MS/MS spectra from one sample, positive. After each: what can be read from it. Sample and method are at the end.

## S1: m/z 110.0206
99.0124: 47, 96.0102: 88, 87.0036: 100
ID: Reads as magnesium adduct ion (MgC2H4N3O+). This scan alone may not settle the call. Confidence 0.83. Eluted at 99 s.

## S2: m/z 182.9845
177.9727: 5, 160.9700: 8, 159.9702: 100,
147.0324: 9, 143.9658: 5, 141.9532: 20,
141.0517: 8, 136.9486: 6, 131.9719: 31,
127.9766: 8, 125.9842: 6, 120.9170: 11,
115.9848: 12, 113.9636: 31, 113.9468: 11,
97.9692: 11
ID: Reads as inorganic or metal-containing ion. Confidence 0.80. Eluted at 107 s.

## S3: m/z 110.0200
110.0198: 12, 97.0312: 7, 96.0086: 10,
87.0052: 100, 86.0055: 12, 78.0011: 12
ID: Reads as magnesium adduct ion (MgC2H7O2Na+). This scan alone may not settle the call. Confidence 0.70. Eluted at 105 s.

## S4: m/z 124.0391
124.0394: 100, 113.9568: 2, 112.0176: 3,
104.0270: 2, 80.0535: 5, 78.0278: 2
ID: Ion formula probably C6H6NO2+. Eluted at 109 s.

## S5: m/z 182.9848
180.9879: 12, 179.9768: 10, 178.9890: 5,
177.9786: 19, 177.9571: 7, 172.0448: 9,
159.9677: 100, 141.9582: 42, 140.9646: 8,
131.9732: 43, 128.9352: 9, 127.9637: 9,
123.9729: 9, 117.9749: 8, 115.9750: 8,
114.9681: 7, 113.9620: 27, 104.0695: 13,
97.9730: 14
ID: Reads as inorganic or metal-containing ion. Confidence 0.80. Eluted at 131 s.

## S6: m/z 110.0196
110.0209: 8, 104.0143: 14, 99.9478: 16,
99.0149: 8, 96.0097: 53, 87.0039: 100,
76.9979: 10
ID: Reads as magnesium adduct ion (MgC2H7O2Na+). This scan alone may not settle the call. Confidence 0.80. Eluted at 131 s.

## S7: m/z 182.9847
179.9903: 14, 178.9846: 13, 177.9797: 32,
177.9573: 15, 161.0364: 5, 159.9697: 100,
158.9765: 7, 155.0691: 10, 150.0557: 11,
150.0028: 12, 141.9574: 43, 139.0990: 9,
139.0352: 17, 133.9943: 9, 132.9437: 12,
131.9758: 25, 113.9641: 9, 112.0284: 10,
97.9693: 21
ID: Reads as inorganic or metal-containing ion. Confidence 0.80. Eluted at 129 s.

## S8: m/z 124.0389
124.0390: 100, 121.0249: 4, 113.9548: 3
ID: Ion formula C6H6NO2+; adduct and structure open. This scan alone may not settle the call. Eluted at 107 s.

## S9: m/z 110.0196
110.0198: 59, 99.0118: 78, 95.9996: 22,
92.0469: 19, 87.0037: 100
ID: Reads as magnesium adduct ion (MgC2H7O2Na+). This scan alone may not settle the call. Confidence 0.79. Eluted at 101 s.

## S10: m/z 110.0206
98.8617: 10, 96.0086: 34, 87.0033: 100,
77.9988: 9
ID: Reads as magnesium adduct ion (MgC2H4N3O+). Confidence 0.92. Eluted at 116 s.

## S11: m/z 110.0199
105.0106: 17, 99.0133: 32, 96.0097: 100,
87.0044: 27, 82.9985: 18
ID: Reads as magnesium adduct ion (MgC2H7O2Na+). This scan alone may not settle the call. Confidence 0.73. Eluted at 100 s.

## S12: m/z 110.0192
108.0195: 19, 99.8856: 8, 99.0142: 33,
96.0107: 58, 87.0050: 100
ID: Reads as magnesium adduct ion (MgC2H7O2Na+). This scan alone may not settle the call. Confidence 0.78. Eluted at 112 s.

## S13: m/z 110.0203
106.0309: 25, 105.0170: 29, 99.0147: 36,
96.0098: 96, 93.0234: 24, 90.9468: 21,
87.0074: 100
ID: Reads as magnesium adduct ion (MgC2H4N3O+). This scan alone may not settle the call. Confidence 0.90. Eluted at 115 s.

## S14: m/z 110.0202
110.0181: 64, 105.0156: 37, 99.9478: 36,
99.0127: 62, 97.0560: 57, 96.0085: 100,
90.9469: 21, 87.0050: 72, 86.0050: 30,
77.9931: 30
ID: Reads as magnesium adduct ion (MgC2H7O2Na+). This scan alone may not settle the call. Confidence 0.80. Eluted at 126 s.

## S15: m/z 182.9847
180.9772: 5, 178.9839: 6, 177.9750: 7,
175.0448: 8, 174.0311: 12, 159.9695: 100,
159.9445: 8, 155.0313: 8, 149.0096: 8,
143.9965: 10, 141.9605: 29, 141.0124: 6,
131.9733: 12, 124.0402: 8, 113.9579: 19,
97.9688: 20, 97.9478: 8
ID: Reads as inorganic or metal-containing ion. Confidence 0.80. Eluted at 108 s.

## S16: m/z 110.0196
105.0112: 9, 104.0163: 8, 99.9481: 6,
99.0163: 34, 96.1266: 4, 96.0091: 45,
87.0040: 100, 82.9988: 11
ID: Reads as magnesium adduct ion (MgC2H7O2Na+). Confidence 0.81. Eluted at 139 s.

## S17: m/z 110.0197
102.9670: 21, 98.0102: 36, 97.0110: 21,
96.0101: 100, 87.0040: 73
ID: Reads as magnesium adduct ion (MgC2H7O2Na+). This scan alone may not settle the call. Confidence 0.78. Eluted at 107 s.

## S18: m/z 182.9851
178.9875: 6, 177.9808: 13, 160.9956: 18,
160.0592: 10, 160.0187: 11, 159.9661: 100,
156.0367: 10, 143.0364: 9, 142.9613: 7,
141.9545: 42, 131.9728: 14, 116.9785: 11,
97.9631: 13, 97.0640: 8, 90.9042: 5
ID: Reads as inorganic or metal-containing ion. Confidence 0.80. Eluted at 126 s.

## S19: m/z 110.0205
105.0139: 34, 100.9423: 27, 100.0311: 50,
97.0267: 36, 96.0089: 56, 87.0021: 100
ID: Reads as magnesium adduct ion (MgC2H4N3O+). This scan alone may not settle the call. Confidence 0.90. Eluted at 111 s.

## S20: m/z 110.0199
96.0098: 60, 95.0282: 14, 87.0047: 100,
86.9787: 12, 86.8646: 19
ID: Reads as magnesium adduct ion (MgC2H7O2Na+). This scan alone may not settle the call. Confidence 0.78. Eluted at 102 s.

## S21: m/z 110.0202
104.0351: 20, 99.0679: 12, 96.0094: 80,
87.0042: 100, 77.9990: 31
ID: Reads as magnesium adduct ion (MgC2H4N3O+). This scan alone may not settle the call. Confidence 0.89. Eluted at 136 s.

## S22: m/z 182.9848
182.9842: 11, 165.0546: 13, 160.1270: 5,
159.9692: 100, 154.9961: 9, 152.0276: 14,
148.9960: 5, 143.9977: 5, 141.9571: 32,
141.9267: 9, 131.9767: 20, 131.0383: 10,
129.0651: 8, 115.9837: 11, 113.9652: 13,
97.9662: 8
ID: Reads as inorganic or metal-containing ion. Confidence 0.80. Eluted at 136 s.

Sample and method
Acquired on: maXis
Sample metadata: run type: blank
Data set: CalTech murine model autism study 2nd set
